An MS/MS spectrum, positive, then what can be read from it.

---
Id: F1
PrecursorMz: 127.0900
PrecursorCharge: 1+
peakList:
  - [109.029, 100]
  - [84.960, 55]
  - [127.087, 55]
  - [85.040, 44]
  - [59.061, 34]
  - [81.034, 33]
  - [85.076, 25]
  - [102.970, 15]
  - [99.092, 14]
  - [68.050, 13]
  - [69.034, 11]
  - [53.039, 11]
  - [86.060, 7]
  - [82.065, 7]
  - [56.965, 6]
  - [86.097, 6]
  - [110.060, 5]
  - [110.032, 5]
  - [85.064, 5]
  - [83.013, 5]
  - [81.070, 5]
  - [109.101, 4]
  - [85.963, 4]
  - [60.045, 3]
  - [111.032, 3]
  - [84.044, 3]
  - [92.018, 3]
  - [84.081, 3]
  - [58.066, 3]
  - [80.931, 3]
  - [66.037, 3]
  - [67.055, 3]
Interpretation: No formula scored well. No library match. tR 8.7 min.

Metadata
Mass spectrometer: Q Exactive
This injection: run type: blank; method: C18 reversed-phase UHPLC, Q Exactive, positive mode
Study: EMP 500 Metabolomics
